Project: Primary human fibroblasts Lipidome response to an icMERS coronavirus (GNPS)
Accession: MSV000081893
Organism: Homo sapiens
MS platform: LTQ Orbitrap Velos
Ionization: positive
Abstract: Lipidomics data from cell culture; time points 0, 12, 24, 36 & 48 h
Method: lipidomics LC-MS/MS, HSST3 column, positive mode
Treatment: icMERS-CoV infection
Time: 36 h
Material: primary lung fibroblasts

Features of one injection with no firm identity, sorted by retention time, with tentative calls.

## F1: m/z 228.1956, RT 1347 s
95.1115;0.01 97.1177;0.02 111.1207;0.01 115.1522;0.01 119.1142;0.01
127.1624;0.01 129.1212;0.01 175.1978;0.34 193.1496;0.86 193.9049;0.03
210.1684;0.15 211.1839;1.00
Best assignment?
Best ion formula, uncertain: C13H26NO2+. Much of the strong signal is not assigned to this ion.

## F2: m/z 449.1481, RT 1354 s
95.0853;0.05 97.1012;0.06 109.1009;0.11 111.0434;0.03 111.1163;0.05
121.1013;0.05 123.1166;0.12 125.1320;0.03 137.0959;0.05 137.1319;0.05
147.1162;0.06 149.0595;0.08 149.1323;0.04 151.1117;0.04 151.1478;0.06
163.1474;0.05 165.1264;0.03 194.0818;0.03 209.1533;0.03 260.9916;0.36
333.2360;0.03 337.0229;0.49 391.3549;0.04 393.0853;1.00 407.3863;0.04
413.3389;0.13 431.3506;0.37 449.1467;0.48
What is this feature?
Mass differences fit C4H8 to 393.0853. Fragments with one fitting formula: 151.1478 C11H19+, 147.1162 C11H15+, 123.1166 C9H15+, 111.1163 C8H15+, 109.1009 C8H13+, 97.1012 C7H13+, 95.0853 C7H11+.

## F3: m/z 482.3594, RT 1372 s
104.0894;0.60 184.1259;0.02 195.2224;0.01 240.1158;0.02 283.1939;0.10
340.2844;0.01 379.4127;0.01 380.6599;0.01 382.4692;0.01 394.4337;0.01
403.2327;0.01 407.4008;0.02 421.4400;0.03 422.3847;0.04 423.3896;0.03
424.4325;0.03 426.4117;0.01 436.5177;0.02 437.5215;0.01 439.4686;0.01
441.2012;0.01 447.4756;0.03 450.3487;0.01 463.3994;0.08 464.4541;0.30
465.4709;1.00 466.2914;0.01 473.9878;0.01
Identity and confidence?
The ion is C24H53NO6P+. This scan alone may not settle the call. Much of the strong signal is not assigned to this ion.

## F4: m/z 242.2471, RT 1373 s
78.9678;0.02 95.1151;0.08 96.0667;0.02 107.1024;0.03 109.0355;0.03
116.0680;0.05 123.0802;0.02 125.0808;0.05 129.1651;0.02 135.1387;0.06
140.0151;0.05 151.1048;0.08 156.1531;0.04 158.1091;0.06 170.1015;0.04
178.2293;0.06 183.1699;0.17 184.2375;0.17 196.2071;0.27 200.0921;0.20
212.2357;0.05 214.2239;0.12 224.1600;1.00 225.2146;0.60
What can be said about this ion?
Best ion formula, uncertain: C15H32NO+. This scan alone may not settle the call.

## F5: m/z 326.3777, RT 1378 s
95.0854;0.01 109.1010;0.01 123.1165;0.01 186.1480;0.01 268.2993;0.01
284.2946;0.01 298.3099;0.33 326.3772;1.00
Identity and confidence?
Best ion formula, uncertain: C22H48N+. This scan alone may not settle the call.

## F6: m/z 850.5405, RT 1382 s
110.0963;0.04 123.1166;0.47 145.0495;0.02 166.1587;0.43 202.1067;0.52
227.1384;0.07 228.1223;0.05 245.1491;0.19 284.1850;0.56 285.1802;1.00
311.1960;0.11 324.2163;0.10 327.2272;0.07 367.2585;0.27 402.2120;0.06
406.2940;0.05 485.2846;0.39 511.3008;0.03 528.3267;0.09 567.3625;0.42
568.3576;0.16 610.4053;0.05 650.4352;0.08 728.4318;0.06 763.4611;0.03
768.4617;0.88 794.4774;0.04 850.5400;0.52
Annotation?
Fragments with one fitting formula: 166.1587 C11H20N+, 123.1166 C9H15+.

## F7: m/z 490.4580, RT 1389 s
120.0237;0.03 121.0908;0.02 140.1226;0.03 239.2244;0.04(C13H27N4+) 266.3035;0.03
283.2902;0.01 351.3860;1.00 352.4371;0.03 371.2870;0.05 377.3887;0.08(C25H49N2+)
378.4262;0.57 403.2994;0.02 417.4766;0.02 429.3447;0.05 430.2162;0.01
431.3629;0.01 432.4229;0.02 434.3766;0.02 445.4592;0.01 447.3545;0.05
455.4634;0.02 472.4544;0.10 473.3676;0.09
Which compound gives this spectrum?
Likely formula C28H55N7 ([M+H]+, ion C28H56N7+). This scan alone may not settle the call.

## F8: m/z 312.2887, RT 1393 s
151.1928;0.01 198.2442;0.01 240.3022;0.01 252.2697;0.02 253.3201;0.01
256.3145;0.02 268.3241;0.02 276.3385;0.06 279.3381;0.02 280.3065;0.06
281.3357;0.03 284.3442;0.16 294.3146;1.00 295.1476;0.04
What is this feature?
Best ion formula, uncertain: C19H38NO2+.

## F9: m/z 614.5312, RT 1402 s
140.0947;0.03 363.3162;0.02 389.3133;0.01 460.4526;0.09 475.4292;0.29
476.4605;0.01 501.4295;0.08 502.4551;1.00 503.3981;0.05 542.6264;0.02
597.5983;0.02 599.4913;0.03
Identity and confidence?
Reads as inorganic or metal-containing ion. This scan alone may not settle the call.

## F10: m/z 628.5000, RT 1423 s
97.1010;0.05(C7H13+) 99.1167;0.02 103.0388;0.06(C4H7O3+) 111.1166;0.04(C8H15+) 113.1321;0.02
117.0907;0.11(C6H13O2+) 125.1319;0.02 131.0699;0.04 133.0856;1.00(C6H13O3+) 135.1011;0.02
175.0957;0.02 177.1115;0.36(C8H17O4+) 197.2254;0.03 221.1376;0.06(C10H21O5+) 241.2518;0.04
265.1641;0.02 283.1738;0.02 285.2779;0.09(C18H37O2+) 309.2777;0.09(C20H37O2+) 327.2000;0.02
329.3043;0.04(C20H41O3+) 342.2130;0.03 343.2161;0.03 371.2264;0.02 415.2522;0.07(C18H39O10+)
460.4111;0.02 583.5146;0.18 611.4712;0.06(C32H67O10+ (NH3 lost))
Which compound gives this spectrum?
Likely formula C32H66O10 ([M+NH4]+, ion C32H70NO10+). Class: Organooxygen compounds.
Possible structures for C32H66O10 [M+NH4]+ (probability): CCCCCCCCCCCCCCOCCOCCOCCOCCOCCOCCOCCOCCOCCO 0.30; none of these 0.70

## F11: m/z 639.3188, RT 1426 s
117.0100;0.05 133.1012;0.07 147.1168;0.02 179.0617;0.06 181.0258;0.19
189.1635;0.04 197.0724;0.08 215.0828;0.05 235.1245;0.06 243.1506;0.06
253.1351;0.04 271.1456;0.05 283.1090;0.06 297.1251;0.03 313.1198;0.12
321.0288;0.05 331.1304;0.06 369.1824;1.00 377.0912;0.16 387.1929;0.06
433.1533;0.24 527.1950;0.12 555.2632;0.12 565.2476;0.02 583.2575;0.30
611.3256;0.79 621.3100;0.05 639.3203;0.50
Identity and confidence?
Mass differences fit CO to 611.3256, C4H8 to 583.2575. Fragments with one fitting formula: 133.1012 C10H13+.

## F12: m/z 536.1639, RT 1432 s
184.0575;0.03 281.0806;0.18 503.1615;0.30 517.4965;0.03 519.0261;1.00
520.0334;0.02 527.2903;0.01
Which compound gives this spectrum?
Reads as siloxane background ion. This scan alone may not settle the call.

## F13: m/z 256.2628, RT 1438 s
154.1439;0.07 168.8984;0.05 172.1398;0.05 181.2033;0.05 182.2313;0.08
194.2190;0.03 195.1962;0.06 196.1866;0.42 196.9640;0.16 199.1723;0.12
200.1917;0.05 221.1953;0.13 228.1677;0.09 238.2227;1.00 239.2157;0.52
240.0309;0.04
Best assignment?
Best ion formula, uncertain: C16H34NO+. This scan alone may not settle the call.

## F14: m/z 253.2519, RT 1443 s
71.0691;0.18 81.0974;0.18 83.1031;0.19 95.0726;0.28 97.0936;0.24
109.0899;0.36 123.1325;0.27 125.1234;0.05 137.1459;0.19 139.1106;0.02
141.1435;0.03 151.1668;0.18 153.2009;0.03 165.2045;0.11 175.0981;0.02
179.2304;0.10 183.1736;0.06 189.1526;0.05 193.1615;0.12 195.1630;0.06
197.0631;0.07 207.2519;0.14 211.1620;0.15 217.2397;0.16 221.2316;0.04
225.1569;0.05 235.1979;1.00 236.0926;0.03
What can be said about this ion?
The ion is C17H33O+. This scan alone may not settle the call. Much of the strong signal is not assigned to this ion.

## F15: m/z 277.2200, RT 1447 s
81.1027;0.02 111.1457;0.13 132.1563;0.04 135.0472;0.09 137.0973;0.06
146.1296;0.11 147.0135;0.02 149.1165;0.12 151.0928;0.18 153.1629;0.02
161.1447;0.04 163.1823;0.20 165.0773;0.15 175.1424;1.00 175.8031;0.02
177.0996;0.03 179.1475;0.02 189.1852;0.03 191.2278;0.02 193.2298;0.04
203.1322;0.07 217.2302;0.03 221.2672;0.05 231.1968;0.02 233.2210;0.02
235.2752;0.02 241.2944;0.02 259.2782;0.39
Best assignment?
No annotation.

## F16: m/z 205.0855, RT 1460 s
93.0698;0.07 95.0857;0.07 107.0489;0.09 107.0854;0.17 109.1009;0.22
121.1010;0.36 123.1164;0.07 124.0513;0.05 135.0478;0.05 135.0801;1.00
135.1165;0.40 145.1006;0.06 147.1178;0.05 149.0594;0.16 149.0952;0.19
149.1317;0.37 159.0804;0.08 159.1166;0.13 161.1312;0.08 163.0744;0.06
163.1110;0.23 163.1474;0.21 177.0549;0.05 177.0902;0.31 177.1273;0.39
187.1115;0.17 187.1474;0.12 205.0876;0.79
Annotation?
The ion is C12H13O3+.

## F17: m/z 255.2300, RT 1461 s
95.0854;0.65(C7H11+) 97.1010;0.89(C7H13+) 100.1119;1.00 101.1153;0.18 107.0854;0.21(C8H11+)
109.1010;0.71(C8H13+) 111.0802;0.22(C7H11O+) 111.1166;0.52(C8H15+) 121.1010;0.34(C9H13+) 123.1164;0.40(C9H15+)
125.0959;0.32(C8H13O+) 129.0909;0.19(C7H13O2+) 135.1166;0.41(C10H15+) 137.1318;0.23(C10H17+) 139.1114;0.23(C9H15O+)
149.1319;0.38 153.1270;0.20(C10H17O+) 163.1480;0.26 171.1161;0.42 177.1638;0.19(C13H21+ (C3H10O2 lost))
185.1323;0.26 195.1373;0.85 199.1472;0.57 213.1624;0.19 219.2096;0.39(C16H27+ (2 H2O lost))
227.1057;0.16 227.1781;0.28 237.2190;0.24(C16H29O+ (H2O lost))
What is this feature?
The ion is C16H31O2+.

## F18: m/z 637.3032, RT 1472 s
147.1164;0.01 239.0462;0.01 295.1088;0.01 337.0232;0.06 393.0857;0.15(C15H23O8P2+)
469.1159;0.05(C21H27O8P2+) 525.1791;0.37(C25H35O8P2+) 581.2408;1.00(C29H43O8P2+ (C4H8 lost)) 637.3032;0.14(C33H51O8P2+ (precursor))
Best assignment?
Best ion formula, uncertain: C33H51O8P2+. This ion alone may not settle the call.

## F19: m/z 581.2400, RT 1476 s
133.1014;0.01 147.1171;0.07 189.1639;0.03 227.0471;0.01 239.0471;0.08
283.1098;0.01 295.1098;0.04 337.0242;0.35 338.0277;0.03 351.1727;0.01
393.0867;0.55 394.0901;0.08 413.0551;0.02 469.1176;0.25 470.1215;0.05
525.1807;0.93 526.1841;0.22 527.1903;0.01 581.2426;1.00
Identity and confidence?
Mass differences fit C4H8 to 525.1807. Fragments with one fitting formula: 147.1171 C11H15+.
